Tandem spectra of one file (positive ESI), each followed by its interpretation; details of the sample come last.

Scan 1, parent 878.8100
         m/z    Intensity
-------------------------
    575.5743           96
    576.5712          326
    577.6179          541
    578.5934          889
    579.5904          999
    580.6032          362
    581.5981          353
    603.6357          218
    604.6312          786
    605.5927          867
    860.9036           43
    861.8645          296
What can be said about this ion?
Ion formula probably C55H106NO6+. What was isolated is the M+2 isotope of that ion. tR 28.3 min.

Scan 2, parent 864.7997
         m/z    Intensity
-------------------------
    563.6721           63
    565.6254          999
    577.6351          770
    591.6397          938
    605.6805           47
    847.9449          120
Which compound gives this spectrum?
Composition C54H106NO6+; not identified further. A better scan would help confirm this. tR 28.4 min.

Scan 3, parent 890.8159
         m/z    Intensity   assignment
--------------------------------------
    577.6003          109
    589.7178           83
    591.6073          999  C40H79O2+
    593.5931           91
    603.6123          544
    617.6055          153
    873.8536          162
Which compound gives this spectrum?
Ion formula probably C56H108NO6+. tR 28.4 min.

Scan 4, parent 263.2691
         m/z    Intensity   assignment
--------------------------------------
    132.1384          999   C7H18NO+
Identity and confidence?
Ion formula probably C14H35N2O2+. (p = 0.74). tR 28.4 min.

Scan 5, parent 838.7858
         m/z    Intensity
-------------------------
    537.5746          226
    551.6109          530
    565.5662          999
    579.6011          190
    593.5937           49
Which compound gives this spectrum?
Ion formula probably C52H104NO6+. tR 28.5 min.

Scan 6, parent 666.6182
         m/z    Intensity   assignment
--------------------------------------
     96.9686           41
    108.9140           46
    154.1272           41
    265.2093           41
    283.2648          214
    309.2818           97
    311.2944          999  C20H39O2+
    403.1501           44
    418.4432           43
    586.4249           44
What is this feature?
Probably CE 18:2, C45H76O2, as [M+NH4]+. A better scan would help confirm this. (p = 0.88). tR 28.5 min.

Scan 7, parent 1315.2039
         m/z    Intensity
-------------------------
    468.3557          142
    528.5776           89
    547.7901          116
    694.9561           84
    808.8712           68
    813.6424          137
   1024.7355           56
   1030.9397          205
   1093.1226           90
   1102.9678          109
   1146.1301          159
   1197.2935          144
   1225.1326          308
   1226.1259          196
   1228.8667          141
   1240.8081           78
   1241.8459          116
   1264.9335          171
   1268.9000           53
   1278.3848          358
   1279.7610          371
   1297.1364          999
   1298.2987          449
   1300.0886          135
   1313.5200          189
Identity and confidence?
Composition C90H156NO4+; not identified further. Another ion of the same compound would help confirm this. tR 28.6 min.

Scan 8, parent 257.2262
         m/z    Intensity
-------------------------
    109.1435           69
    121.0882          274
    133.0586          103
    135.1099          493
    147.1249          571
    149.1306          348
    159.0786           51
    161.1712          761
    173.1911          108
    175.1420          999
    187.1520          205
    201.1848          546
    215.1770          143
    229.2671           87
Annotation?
Composition C19H29+; not identified further. A better scan would help confirm this. Some main peaks are unassigned, so the spectrum may be mixed. tR 28.6 min.

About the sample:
Organism: Homo sapiens
Mass spectrometer: LTQ Velos ETD
Method: LC-MS/MS lipidomics, positive mode
Material: blood plasma
Title: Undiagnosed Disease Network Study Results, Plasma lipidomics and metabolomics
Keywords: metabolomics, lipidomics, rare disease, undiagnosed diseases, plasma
